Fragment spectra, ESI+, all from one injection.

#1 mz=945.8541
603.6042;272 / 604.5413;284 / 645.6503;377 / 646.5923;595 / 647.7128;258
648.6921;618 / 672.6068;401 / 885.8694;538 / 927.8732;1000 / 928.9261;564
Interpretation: Ion formula probably C59H113N2O6+. Another ion of the same compound would help confirm this. Retention 28.4 min.

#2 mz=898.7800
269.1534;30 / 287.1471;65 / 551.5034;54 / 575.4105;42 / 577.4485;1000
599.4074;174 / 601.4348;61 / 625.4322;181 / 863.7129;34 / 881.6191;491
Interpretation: Ion formula probably C57H104NO6+. This scan alone may not settle the call. Retention 27.5 min.

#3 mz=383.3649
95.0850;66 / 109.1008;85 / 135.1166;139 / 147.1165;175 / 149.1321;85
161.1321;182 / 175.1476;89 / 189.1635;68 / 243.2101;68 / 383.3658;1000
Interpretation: The ion is C28H47+. Class: Steroids and steroid derivatives. Retention 28.4 min.
Ranked candidates: Campesterol, CC(C)C(C)CCC(C)C1CCC2C3CC=C4CC(O)CCC4(C)C3CCC12C as [M+H-H2O]+, p=30%; 6alpha-hydroxycampestanol, CC(C)C(C)CCC(C)C1CCC2C3CC(O)C4CC(O)CCC4(C)C3CCC12C as [M+H-2H2O]+, p=4%; other, p=66%
Fragment ions: m/z 383.3658 C28H47+ precursor; m/z 243.2101 C18H27+; m/z 189.1635 C14H21+; m/z 175.1476 C13H19+; m/z 161.1321 C12H17+; m/z 149.1321 C11H17+; m/z 147.1165 C11H15+; m/z 135.1166 C10H15+; m/z 109.1008 C8H13+; m/z 95.0850 C7H11+

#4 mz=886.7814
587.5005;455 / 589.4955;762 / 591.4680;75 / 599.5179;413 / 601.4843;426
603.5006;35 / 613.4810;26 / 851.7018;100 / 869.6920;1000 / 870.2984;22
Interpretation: The ion is C56H104NO6+. This scan alone may not settle the call. Some main peaks are unassigned, so the spectrum may be mixed. Retention 27.3 min.

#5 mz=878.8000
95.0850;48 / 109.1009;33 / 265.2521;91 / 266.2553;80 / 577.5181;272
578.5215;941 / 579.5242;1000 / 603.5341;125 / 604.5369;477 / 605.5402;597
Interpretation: Ion formula probably C55H106NO6+. The selected precursor is its M+2 isotope peak. Retention 27.9 min.

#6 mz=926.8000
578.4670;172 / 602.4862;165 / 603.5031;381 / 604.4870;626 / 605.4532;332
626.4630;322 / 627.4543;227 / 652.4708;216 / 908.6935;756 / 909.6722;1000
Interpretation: Ion formula probably C59H106NO6+. The selected precursor is its M+2 isotope peak. Retention 27.3 min.

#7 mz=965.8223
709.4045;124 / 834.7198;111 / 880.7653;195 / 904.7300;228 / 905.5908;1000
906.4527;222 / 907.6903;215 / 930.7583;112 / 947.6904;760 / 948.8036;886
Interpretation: The ion is C61H109N2O6+. Another ion of the same compound would help confirm this. Retention 27.3 min.

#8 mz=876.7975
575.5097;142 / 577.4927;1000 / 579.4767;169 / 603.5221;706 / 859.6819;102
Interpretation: Ion formula probably C55H106NO6+. Some main peaks are unassigned, so the spectrum may be mixed. Retention 28.0 min.

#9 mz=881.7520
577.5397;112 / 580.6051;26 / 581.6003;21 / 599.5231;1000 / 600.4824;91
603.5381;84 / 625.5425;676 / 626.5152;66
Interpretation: Ion C55H102NaO6+, likely [M+Na]+ of C55H102O6; structure open. Class: Glycerolipids. This scan alone may not settle the call. Retention 27.9 min.
Fragment ions: m/z 599.5231 C36H71O6+

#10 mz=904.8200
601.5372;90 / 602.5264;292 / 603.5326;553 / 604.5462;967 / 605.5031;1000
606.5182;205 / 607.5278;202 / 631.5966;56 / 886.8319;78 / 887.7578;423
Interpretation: Ion formula probably C57H108NO6+. The selected precursor is its M+2 isotope peak. Retention 27.9 min.

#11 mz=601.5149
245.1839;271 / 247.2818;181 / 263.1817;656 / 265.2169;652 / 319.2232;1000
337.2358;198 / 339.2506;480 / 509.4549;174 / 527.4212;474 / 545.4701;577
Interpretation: Ion formula probably C39H69O4+. This scan alone may not settle the call. Retention 27.5 min.

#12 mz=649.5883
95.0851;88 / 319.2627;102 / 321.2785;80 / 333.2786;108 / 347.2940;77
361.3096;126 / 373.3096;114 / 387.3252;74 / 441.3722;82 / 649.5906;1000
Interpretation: Ion formula probably C45H77O2+. Retention 28.2 min.
Fragment ions: m/z 649.5906 C45H77O2+ precursor; m/z 441.3722 C30H49O2+; m/z 387.3252 C26H43O2+; m/z 373.3096 C25H41O2+; m/z 361.3096 C24H41O2+; m/z 347.2940 C23H39O2+; m/z 333.2786 C22H37O2+; m/z 321.2785 C21H37O2+; m/z 319.2627 C21H35O2+; m/z 95.0851 C7H11+

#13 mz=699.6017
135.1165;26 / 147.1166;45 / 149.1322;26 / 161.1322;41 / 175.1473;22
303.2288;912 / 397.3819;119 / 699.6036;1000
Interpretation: Likely SE 29:1/18:2, CCCCCC=CCC=CCCCCCCCC(=O)OC1CCC2(C)C(=CCC3C2CCC2(C)C(C(C)CCC(CC)C(C)C)CCC32)C1 or a close isomer (C47H80O2, [M+Na]+). Class: Steroids and steroid derivatives. Retention 28.5 min.
Ranked candidates for C47H80O2 [M+Na]+: SE 29:1/18:2, CCCCCC=CCC=CCCCCCCCC(=O)OC1CCC2(C)C(=CCC3C2CCC2(C)C(C(C)CCC(CC)C(C)C)CCC32)C1, p=80%; other, p=20%
Fragment ions: m/z 699.6036 C47H80NaO2+ precursor; m/z 397.3819 C29H49+; m/z 303.2288 C18H32NaO2+; m/z 161.1322 C12H17+; m/z 147.1166 C11H15+

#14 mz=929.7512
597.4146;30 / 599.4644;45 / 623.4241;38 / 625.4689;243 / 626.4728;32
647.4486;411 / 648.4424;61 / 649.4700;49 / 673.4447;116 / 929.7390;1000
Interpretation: The ion is C59H102NaO6+. This scan alone may not settle the call. Retention 27.3 min.

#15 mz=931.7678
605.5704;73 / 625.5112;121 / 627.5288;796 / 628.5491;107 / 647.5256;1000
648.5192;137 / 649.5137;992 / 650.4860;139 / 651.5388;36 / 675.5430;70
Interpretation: The ion is C59H104NaO6+. Class: Glycerolipids. This scan alone may not settle the call. Retention 27.8 min.
Fragment ions: m/z 650.4860 C40H67NaO5+•; m/z 649.5137 C41H70NaO4+; m/z 627.5288 C39H72NaO4+

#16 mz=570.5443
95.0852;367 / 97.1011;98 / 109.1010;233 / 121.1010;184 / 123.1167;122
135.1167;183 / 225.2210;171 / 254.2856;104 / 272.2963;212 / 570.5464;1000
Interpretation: Small ions: 135.1167 C10H15+, 123.1167 C9H15+, 121.1010 C9H13+, 109.1010 C8H13+, 97.1011 C7H13+, 95.0852 C7H11+. Retention 27.4 min.

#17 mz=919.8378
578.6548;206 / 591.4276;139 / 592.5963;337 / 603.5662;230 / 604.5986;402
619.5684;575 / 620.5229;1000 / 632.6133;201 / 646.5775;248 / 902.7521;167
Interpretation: Ion formula probably C57H111N2O6+. Another ion of the same compound would help confirm this. Retention 28.4 min.

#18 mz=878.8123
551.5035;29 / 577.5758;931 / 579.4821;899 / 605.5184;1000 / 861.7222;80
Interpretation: Ion formula probably C55H108NO6+. This scan alone may not settle the call. Retention 28.3 min.
Fragment ions: m/z 579.4821 C35H65NO5+•

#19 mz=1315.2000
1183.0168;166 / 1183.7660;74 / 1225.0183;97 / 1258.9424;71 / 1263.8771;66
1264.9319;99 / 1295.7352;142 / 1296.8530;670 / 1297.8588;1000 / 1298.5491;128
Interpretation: Ion formula probably C90H156NO4+. Another ion of the same compound would help confirm this. Some main peaks are unassigned, so the spectrum may be mixed. Retention 28.1 min.

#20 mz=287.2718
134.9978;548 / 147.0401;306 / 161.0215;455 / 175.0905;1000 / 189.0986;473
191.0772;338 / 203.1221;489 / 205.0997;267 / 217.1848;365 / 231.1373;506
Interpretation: The ion is C21H35+. This scan alone may not settle the call. Some main peaks are unassigned, so the spectrum may be mixed. Retention 28.2 min.

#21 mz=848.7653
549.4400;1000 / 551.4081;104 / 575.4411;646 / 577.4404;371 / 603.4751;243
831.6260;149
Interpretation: Ion formula probably C53H102NO6+. Some main peaks are unassigned, so the spectrum may be mixed. Retention 27.4 min.

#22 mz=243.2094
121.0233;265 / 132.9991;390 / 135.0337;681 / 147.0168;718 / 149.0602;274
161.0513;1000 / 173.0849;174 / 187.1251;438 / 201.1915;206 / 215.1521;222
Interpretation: The ion is C18H27+. This scan alone may not settle the call. Some main peaks are unassigned, so the spectrum may be mixed. Retention 28.2 min.

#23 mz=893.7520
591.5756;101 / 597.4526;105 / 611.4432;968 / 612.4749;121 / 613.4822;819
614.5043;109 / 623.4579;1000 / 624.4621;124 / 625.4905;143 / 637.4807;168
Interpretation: The ion is C56H102NaO6+. This scan alone may not settle the call. Retention 27.8 min.

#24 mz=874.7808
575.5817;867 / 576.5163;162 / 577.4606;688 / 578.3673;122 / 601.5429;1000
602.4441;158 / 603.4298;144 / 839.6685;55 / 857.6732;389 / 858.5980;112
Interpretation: Ion formula probably C55H104NO6+. Retention 27.4 min.

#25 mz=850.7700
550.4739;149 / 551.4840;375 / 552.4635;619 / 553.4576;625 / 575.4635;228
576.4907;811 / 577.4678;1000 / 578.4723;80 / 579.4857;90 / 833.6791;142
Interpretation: Ion formula probably C53H102NO6+. The selected precursor is its M+2 isotope peak. Retention 27.5 min.

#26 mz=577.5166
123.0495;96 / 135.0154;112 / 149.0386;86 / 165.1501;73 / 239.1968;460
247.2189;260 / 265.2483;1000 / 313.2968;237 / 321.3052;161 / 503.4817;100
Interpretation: The ion is C37H69O4+. This scan alone may not settle the call. Some main peaks are unassigned, so the spectrum may be mixed. Retention 28.0 min.

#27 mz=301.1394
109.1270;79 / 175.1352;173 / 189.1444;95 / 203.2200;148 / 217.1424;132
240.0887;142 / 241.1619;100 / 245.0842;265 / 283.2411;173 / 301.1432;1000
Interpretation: No confident match or formula. Retention 28.5 min.

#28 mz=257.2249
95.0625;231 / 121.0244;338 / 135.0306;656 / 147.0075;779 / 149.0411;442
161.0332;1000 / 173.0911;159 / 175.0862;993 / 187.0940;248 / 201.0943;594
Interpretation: The ion is C19H29+. This scan alone may not settle the call. Some main peaks are unassigned, so the spectrum may be mixed. Retention 28.2 min.

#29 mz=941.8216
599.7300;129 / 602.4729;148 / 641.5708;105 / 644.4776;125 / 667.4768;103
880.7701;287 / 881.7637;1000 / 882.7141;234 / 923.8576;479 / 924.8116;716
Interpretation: Ion formula probably C59H109N2O6+. Another ion of the same compound would help confirm this. Retention 27.5 min.

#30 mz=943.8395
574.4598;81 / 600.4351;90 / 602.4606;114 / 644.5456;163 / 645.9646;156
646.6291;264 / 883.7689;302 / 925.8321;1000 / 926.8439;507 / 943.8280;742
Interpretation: Ion formula probably C59H111N2O6+. Another ion of the same compound would help confirm this. Retention 28.0 min.

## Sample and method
Organism: Homo sapiens
Instrument: LTQ Velos ETD
Sample metadata: material: blood plasma; method: LC-MS/MS lipidomics, positive mode; clinical group: undiagnosed disease network participant (proband or relative)
Project: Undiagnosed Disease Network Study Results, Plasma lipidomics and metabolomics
